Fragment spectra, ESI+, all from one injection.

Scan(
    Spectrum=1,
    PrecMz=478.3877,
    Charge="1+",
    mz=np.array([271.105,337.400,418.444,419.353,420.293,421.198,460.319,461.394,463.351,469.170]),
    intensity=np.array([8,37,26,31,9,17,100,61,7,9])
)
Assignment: Tentative composition C29H52NO4+. Some main peaks are unassigned, so the spectrum may be mixed. Retention time: 4604 s.

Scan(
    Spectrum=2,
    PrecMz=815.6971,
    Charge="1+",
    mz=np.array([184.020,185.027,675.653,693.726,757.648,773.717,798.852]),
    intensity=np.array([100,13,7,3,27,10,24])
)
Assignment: Tentative composition C47H96N2O6P+. Retention time: 4622 s.

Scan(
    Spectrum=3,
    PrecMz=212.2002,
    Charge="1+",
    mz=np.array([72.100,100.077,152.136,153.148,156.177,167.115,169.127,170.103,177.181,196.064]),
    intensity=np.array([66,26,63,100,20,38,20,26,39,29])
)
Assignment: Tentative composition C13H26NO+. Some main peaks are unassigned, so the spectrum may be mixed. Retention time: 4590 s.

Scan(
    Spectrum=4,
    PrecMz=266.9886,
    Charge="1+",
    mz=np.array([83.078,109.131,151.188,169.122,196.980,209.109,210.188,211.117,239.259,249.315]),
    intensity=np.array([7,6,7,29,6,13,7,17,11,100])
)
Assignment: Reads as inorganic or metal-containing ion. This scan alone may not settle the call. Retention time: 4613 s.

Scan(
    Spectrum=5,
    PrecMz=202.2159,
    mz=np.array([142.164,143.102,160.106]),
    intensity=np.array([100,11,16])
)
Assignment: Tentative composition C12H28NO+. Some main peaks are unassigned, so the spectrum may be mixed. Retention time: 4669 s.

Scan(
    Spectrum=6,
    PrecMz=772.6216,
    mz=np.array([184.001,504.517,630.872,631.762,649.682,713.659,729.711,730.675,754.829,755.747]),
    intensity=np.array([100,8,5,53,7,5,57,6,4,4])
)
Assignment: Tentative composition C44H87NO7P+. This scan alone may not settle the call. Retention time: 4634 s.

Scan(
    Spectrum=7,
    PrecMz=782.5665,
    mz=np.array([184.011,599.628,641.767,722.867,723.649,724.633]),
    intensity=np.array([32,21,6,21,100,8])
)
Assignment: Tentative composition C44H81NO8P+. Some main peaks are unassigned, so the spectrum may be mixed. Retention time: 4636 s.

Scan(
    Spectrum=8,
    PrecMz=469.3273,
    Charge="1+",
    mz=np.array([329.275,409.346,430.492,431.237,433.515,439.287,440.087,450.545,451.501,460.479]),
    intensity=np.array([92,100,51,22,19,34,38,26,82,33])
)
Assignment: No formula scored well. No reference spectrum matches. Retention time: 4673 s.

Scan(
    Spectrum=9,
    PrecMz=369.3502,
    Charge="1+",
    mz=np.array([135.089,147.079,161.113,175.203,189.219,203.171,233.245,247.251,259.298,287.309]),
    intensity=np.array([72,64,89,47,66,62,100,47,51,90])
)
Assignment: Composition C27H45+; not identified further. This scan alone may not settle the call. Some main peaks are unassigned, so the spectrum may be mixed. Retention time: 4561 s.

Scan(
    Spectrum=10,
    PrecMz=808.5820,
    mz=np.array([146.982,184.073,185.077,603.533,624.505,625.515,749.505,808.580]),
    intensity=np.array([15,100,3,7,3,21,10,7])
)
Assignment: Tentatively the lipid PC 38:5 (C46H82NO8P, [M+H]+). Retention time: 4596 s.
Peaks: 184.073 C5H15NO4P+; 603.533 C39H71O4+; 625.515 C34H74O7P+ loss of C12H9NO; 808.580 precursor

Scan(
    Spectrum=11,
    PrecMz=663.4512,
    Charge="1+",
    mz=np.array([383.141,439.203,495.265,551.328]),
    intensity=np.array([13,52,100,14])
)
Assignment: Likely Tris(2,4-di-tert-butylphenyl)phosphate, CC(C)(C)c1ccc(OP(=O)(Oc2ccc(C(C)(C)C)cc2C(C)(C)C)Oc2ccc(C(C)(C)C)cc2C(C)(C)C)c(C(C)(C)C)c1 or a close isomer (C42H63O4P, [M+H]+). Likely class: Organic phosphoric acids and derivatives. Retention time: 4520 s.
Ranked candidates for C42H63O4P [M+H]+: Tris(2,4-di-tert-butylphenyl)phosphate, CC(C)(C)c1ccc(OP(=O)(Oc2ccc(C(C)(C)C)cc2C(C)(C)C)Oc2ccc(C(C)(C)C)cc2C(C)(C)C)c(C(C)(C)C)c1 43%; tris(3,5-ditert-butylphenyl) phosphate, CC(C)(C)c1cc(OP(=O)(Oc2cc(C(C)(C)C)cc(C(C)(C)C)c2)Oc2cc(C(C)(C)C)cc(C(C)(C)C)c2)cc(C(C)(C)C)c1 3%; something else 54%
Peaks: 383.141 C22H24O4P+; 439.203 C26H32O4P+; 495.265 C30H40O4P+ loss of C12H24; 551.328 C34H48O4P+ loss of C8H16

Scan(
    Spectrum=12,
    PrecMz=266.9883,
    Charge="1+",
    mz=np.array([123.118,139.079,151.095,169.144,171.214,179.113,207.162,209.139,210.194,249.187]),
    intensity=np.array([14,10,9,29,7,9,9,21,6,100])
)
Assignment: Reads as inorganic or metal-containing ion. This scan alone may not settle the call. Retention time: 4547 s.

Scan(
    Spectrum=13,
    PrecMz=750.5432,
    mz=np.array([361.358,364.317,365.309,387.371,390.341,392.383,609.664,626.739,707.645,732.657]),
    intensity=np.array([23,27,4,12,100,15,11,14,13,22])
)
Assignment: Composition C43H77NO7P+; not identified further. Likely class: Glycerophospholipids. This scan alone may not settle the call. Retention time: 4640 s.

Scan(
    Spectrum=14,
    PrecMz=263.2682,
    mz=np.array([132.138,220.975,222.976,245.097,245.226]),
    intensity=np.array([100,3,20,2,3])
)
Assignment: Tentative composition C14H35N2O2+. Retention time: 4547 s.
Peaks: 132.138 C7H18NO+ loss of C7H17NO

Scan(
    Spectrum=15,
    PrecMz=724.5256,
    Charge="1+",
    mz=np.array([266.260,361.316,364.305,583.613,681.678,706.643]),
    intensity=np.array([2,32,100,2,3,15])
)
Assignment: Composition C41H75NO7P+; not identified further. This scan alone may not settle the call. Retention time: 4554 s.

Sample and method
Organism: Papio anubis
Mass spectrometer: LTQ Orbitrap Velos (Thermo Scientific)
Preparation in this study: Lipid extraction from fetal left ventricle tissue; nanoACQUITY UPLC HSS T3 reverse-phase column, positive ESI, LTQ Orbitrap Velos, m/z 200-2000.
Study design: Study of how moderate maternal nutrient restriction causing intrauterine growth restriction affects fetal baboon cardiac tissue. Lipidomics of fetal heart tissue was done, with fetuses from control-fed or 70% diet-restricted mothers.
Sample metadata: material: fetal cardiac tissue
Data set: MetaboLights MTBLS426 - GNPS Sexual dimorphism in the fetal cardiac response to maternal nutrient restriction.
